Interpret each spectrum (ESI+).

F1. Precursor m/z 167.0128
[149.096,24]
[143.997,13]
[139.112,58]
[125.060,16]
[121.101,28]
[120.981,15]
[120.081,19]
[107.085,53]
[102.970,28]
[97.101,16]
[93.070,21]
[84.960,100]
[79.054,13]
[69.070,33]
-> Reads as inorganic or metal-containing ion. This scan alone may not settle the call. RT = 3.8 min

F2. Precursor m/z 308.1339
[291.196,7]
[286.086,13]
[176.068,6]
[166.086,9] C9H12NO2+ loss of C3H10O6
[159.065,100] C7H11O4+ loss of C5H11NO4
[123.117,7]
[120.081,12]
[114.091,9]
[109.065,7] C7H9O+ loss of C5H13NO7
[99.080,6] C6H11O+
[99.044,21] C5H7O2+
[95.085,9] C7H11+
[93.070,7] C7H9+
[81.070,13] C6H9+
-> C12H22NO8+; most likely C12H18O8 as [M+NH4]+. No structure assigned. RT = 3.8 min

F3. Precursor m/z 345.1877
[283.151,2]
[269.135,4] C12H22NaO5+ loss of C3H8O2
[253.140,4]
[239.125,8] C11H20NaO4+ loss of C4H10O3
[209.044,3]
[208.102,2]
[207.099,55]
[178.092,4]
[177.088,100]
[165.089,2]
[163.072,54]
[102.091,3]
[86.096,4]
-> Best ion formula, uncertain: C15H30NaO7+. Another ion of the same compound would help confirm this. RT = 3.8 min

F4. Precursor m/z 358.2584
[358.258,50] precursor
[207.099,2]
[184.169,3]
[177.088,4]
[175.096,2]
[151.039,4] C8H7O3+
[128.107,4] C7H14NO+
[123.117,19]
[103.094,3]
[102.091,100] C5H12NO+
[101.023,5] C4H5O3+
[84.081,4]
[81.070,5] C6H9+
[62.060,6] C2H8NO+
-> Best ion formula, uncertain: C19H36NO5+. RT = 3.8 min.
Possible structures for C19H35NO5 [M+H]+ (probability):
- CCCCOC(=O)CCC(=O)OC1CC(C)(C)N(CCO)C(C)(C)C1 (in silico), p=12%
- something else, p=88%

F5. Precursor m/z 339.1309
[339.131,100] precursor
[321.170,6]
[240.967,7]
[194.117,8] C11H16NO2+ loss of C6H4NNaO2
[193.098,5]
[191.055,91] C8H10NNaO3+•
[177.091,8] C11H13O2+ loss of C6H7N2NaO2
[149.096,9] C10H13O+ loss of C7H7N2NaO3
[135.080,5] C9H11O+
[133.065,5] C9H9O+
[132.042,12] C6H7NNaO+
[131.086,6] C10H11+
[107.085,5] C8H11+
[107.049,6] C7H7O+
-> Best ion formula, uncertain: C17H20N2NaO4+. Another ion of the same compound would help confirm this. RT = 3.9 min

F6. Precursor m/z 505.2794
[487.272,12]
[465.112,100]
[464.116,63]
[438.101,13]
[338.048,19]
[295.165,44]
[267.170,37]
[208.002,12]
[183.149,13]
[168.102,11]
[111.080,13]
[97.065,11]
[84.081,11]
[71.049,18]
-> Small ions: 111.080 C7H11O+, 97.065 C6H9O+, 84.081 C5H10N+, 71.049 C4H7O+. RT = 3.9 min

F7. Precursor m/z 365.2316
[347.221,47] C21H31O4+ loss of H2O
[347.182,37]
[329.211,72] C21H29O3+ loss of 2 H2O
[319.059,21]
[311.200,21] C21H27O2+ loss of 3 H2O
[305.044,24]
[221.117,22] C13H17O3+ loss of C8H16O2
[189.164,57] C14H21+ loss of C7H12O5
[151.073,100]
[141.054,26] C7H9O3+
[123.044,29] C7H7O2+
[121.101,27]
[119.085,24] C9H11+
[109.101,24] C8H13+
-> C21H33O5+; most likely C21H32O5 as [M+H]+. No structure assigned. RT = 3.9 min

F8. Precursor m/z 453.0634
[436.056,14]
[435.052,95] C23H15O7S+ loss of H2O
[417.042,9] C23H13O6S+ loss of 2 H2O
[399.031,13]
[389.047,9] C22H13O5S+ loss of CH2O2 + H2O
[371.036,39]
[343.041,14] C21H11O3S+ loss of C2H6O5
[333.076,14] C20H13O5+ loss of C3H4O3S
[316.072,43] C20H12O4+•
[315.065,50] C20H11O4+ loss of C3H6O4S
[314.057,9]
[288.075,20]
[287.070,100] C19H11O3+ loss of C4H6O5S
[286.062,16] C19H10O3+•
-> C23H17O8S+; most likely C23H16O8S as [M+H]+. No structure assigned. RT = 3.9 min

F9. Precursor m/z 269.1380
[269.138,91] precursor
[251.127,100] C14H19O4+ loss of H2O
[251.085,98]
[233.081,71]
[223.090,95]
[213.076,91] C10H13O5+ loss of C4H8
[209.117,41] C12H17O3+ loss of C2H4O2
[207.101,42] C12H15O3+ loss of C2H6O2
[195.065,41] C10H11O4+ loss of C4H10O
[177.089,80]
[169.086,34] C9H13O3+ loss of C5H8O2
[163.073,71]
[150.091,37]
[109.065,33] C7H9O+ loss of C7H12O4
-> Best ion formula, uncertain: C14H21O5+. RT = 3.9 min

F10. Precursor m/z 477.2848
[477.286,100] precursor
[459.274,98] C27H39O6+ loss of H2O
[441.263,66] C27H37O5+ loss of 2 H2O
[423.252,63] C27H35O4+ loss of 3 H2O
[405.242,41] C27H33O3+ loss of H8O4
[401.231,24] C24H33O5+ loss of C3H8O2
[311.200,39] C21H27O2+ loss of C6H14O5
[293.189,29]
[281.153,73]
[263.143,43]
[123.080,25] C8H11O+
[113.060,76] C6H9O2+
[85.065,90] C5H9O+
[67.054,22] C5H7+
-> C27H41O7+; most likely C27H40O7 as [M+H]+. No structure assigned. RT = 3.9 min

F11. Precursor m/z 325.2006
[325.199,91] precursor
[307.191,51] C18H27O4+ loss of H2O
[289.180,97] C18H25O3+ loss of 2 H2O
[271.169,51] C18H23O2+ loss of 3 H2O
[182.117,99]
[180.084,100]
[137.060,67] C8H9O2+ loss of C10H20O3
[133.101,43] C10H13+ loss of C8H16O5
[114.055,61]
[109.065,61] C7H9O+
[95.085,64] C7H11+
[93.070,48] C7H9+
[83.085,43] C6H11+
[81.070,56] C6H9+
-> Best ion formula, uncertain: C18H29O5+. RT = 3.9 min

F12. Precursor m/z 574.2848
[574.285,43] precursor
[361.168,4]
[360.164,51] C16H26NO8+
[242.138,4] C12H20NO4+
[217.126,5]
[216.123,100] C10H18NO4+
[176.091,5] C7H14NO4+
[159.065,70] C7H11O4+
[123.117,39]
[115.039,11] C5H7O3+
[102.091,9] C5H12NO+
[99.044,11] C5H7O2+
[84.081,11] C5H10N+
[81.070,12] C6H9+
-> Best ion formula, uncertain: C27H44NO12+. RT = 3.9 min

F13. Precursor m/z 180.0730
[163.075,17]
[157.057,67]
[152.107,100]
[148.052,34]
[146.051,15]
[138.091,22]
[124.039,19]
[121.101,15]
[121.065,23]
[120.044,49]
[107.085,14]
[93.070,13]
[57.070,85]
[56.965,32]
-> Small ions: 107.085 C8H11+, 57.070 C4H9+. RT = 3.9 min

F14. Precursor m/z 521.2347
[443.201,10] C20H31N2O9+ loss of C2H6O3
[358.149,16] C16H24NO8+ loss of C6H13NO4
[316.138,8] C14H22NO7+
[231.086,10] C10H15O6+
[189.076,5] C8H13O5+
[153.054,22] C8H9O3+
[146.081,3]
[129.054,4]
[128.070,22] C6H10NO2+
[111.044,65] C6H7O2+
[100.076,100] C5H10NO+
[83.049,6] C5H7O+
[72.081,26] C4H10N+
[55.054,4] C4H7+
-> C22H37N2O12+; most likely C22H36N2O12 as [M+H]+. No structure assigned. Class: Carboxylic acids and derivatives. RT = 4.0 min

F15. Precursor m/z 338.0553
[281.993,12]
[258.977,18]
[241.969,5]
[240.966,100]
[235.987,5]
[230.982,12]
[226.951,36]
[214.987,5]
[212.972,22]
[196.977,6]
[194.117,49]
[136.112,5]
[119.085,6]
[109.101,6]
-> Reads as inorganic or metal-containing ion. This scan alone may not settle the call. RT = 4.0 min

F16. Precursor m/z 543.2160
[543.215,100] precursor
[483.194,5] C20H32N2NaO10+ loss of C2H4O2
[399.144,7]
[398.141,77] C16H25NNaO9+ loss of C6H11NO3
[338.120,22] C14H21NNaO7+
[278.099,4] C12H17NNaO5+
[253.068,27] C10H14NaO6+
[222.073,3] C9H13NNaO4+
[193.047,10] C8H10NaO4+
[168.063,37] C6H11NNaO3+
[128.070,4] C6H10NO2+
[111.044,13] C6H7O2+
[100.076,28] C5H10NO+
[72.081,4] C4H10N+
-> C22H36N2NaO12+; most likely C22H36N2O12 as [M+Na]+. No structure assigned. Another ion of the same compound would help confirm this. RT = 4.0 min

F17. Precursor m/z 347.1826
[347.182,100] precursor
[330.175,6]
[329.207,2]
[329.172,47] C18H26NaO4+ loss of H2O
[259.154,3] C13H23O5+ loss of C5H5Na
[244.107,2]
[215.127,10] C11H19O4+ loss of C7H9NaO
[197.117,2] C11H17O3+ loss of C7H11NaO2
[178.092,2]
[177.088,3] C9H14NaO2+ loss of C9H14O3
[125.096,2] C8H13O+
[109.101,2]
[99.045,2]
[60.045,2]
-> C18H28NaO5+; most likely C18H28O5 as [M+Na]+. No structure assigned. RT = 4.0 min.
Possible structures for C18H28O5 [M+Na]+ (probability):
- Hymeglusin, CC(=CC(=O)O)C=C(C)CC(C)CCCCC1OC(=O)C1CO, p=23%
- CCC1C(=O)CC(O)C1C=CC(O)CC=CCCCCC(=O)O, p=7%
- CCC(O)C=CC1C(O)CC(=O)C1CC=CCCCCC(=O)O, p=4%
- CCC=CCC1C(O)CC(=O)C1C=CC(O)CCCCC(=O)O, p=4%
- something else, p=62%

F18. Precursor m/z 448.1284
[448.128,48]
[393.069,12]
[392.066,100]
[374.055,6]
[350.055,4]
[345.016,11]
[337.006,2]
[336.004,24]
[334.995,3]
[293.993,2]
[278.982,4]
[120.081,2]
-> Reads as metal adduct ion. RT = 4.0 min

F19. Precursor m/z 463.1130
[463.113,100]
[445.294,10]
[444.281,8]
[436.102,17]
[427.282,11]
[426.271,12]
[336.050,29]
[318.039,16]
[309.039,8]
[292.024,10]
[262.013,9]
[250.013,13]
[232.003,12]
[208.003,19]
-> Precursor loses HCN to 436.102. Tentative formulas, best first: C24H19N2O8+ 0.28. RT = 4.0 min

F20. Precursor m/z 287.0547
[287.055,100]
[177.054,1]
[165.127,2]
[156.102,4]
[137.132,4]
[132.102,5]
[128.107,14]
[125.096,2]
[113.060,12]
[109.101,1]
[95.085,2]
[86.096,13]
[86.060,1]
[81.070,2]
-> Small ions: 132.102 C6H14NO2+, 86.096 C5H12N+, 86.060 C4H8NO+, 81.070 C6H9+. RT = 4.0 min

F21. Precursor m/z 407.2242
[390.264,7]
[389.193,20]
[327.192,4]
[301.161,8] C11H21N6O4+ loss of C4H10O3
[287.146,4] C10H19N6O4+ loss of C5H12O3
[283.151,30]
[269.135,26]
[261.123,5]
[253.140,12] C9H21N2O6+ loss of C6H10N4O
[239.124,13] C8H19N2O6+ loss of C7H12N4O
[208.102,5]
[207.099,100] C8H11N6O+
[177.088,92] C7H9N6+
[163.072,41] C6H7N6+
-> C15H31N6O7+; most likely C15H30N6O7 as [M+H]+. No structure assigned. RT = 4.0 min.
Possible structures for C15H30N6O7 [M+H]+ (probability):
- COCOCN(COC)c1nc(N(CO)COC)nc(N(COC)COC)n1, p=49%
- something else, p=51%

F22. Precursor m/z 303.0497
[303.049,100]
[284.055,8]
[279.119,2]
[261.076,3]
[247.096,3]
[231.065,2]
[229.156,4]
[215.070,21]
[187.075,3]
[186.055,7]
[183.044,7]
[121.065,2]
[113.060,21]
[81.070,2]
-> The ion is C15H11O7+. This scan alone may not settle the call. RT = 4.0 min

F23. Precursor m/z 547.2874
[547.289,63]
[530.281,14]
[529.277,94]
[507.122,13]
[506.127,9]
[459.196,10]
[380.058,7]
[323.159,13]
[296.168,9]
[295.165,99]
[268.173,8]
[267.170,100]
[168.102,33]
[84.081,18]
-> Precursor loses H2O to 529.277. Small ions: 168.102 C9H14NO2+, 84.081 C5H10N+. RT = 4.0 min

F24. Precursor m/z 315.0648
[315.064,100] precursor
[288.073,2]
[287.070,20] C19H11O3+ loss of CO
[259.075,1] C18H11O2+ loss of C2O2
[177.088,1]
[149.060,2]
[58.066,1]
-> Best ion formula, uncertain: C20H11O4+. RT = 4.0 min.
Possible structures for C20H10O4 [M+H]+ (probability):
- 6-(5,8-dioxonaphthalen-2-yl)naphthalene-1,4-dione, O=C1C=CC(=O)c2cc(-c3ccc4c(c3)C(=O)C=CC4=O)ccc21, p=25%
- O=C1C=CC(=O)c2c1cccc2-c1cccc2c1C(=O)C=CC2=O (in silico), p=5%
- O=C1C=CC(=O)c2cc(-c3cccc4c3C(=O)C=CC4=O)ccc21, p=3%
- something else, p=67%

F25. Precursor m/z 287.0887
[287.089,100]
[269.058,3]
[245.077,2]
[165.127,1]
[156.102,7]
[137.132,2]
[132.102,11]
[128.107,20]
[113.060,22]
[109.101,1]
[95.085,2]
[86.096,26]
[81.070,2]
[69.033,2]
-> Small ions: 156.102 C8H14NO2+, 132.102 C6H14NO2+, 128.107 C7H14NO+, 113.060 C6H9O2+, 109.101 C8H13+, 95.085 C7H11+, 86.096 C5H12N+, 81.070 C6H9+, 69.033 C4H5O+. RT = 4.1 min

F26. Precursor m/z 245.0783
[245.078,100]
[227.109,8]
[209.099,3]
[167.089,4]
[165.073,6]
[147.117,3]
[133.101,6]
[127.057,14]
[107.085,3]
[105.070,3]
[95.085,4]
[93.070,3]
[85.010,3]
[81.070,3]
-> Small ions: 133.101 C10H13+, 107.085 C8H11+, 105.070 C8H9+, 95.085 C7H11+, 93.070 C7H9+, 81.070 C6H9+. RT = 4.1 min

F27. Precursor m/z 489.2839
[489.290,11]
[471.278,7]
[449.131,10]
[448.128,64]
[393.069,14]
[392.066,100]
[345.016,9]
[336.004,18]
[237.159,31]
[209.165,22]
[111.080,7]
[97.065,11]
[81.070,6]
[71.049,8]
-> The ion is C28H41O7+. This scan alone may not settle the call. Some main peaks are unassigned, so the spectrum may be mixed. RT = 4.1 min

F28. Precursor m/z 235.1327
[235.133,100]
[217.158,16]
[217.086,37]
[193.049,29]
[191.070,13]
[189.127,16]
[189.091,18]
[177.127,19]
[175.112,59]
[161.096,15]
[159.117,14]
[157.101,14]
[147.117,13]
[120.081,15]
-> Precursor loses CH2O2 to 189.127, C2H6O to 189.091, C2H4O2 to 175.112. Small ions: 159.117 C12H15+, 157.101 C12H13+, 147.117 C11H15+. RT = 4.1 min

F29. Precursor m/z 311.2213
[293.212,24]
[275.200,54] C18H27O2+ loss of 2 H2O
[204.110,27]
[203.106,100]
[149.132,26] C11H17+ loss of C7H14O4
[133.101,25] C10H13+ loss of C8H18O4
[121.101,31]
[119.085,28] C9H11+ loss of C9H20O4
[107.085,31] C8H11+
[99.080,37] C6H11O+
[95.085,38] C7H11+
[93.070,35] C7H9+
[81.070,49] C6H9+
[67.054,26] C5H7+
-> The ion is C18H31O4+. RT = 4.1 min

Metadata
Source: Alternaria
Mass spectrometer: Q Exactive
Preparation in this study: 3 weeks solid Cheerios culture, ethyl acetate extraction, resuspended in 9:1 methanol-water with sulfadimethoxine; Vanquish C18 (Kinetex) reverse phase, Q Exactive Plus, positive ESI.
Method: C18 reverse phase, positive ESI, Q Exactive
Time: 3 weeks
Material: fungal culture extract
Extract: ethyl acetate
Study: Chemical and Genetic Fungal Diversity
Tags: LCMS, ALTERNARIA
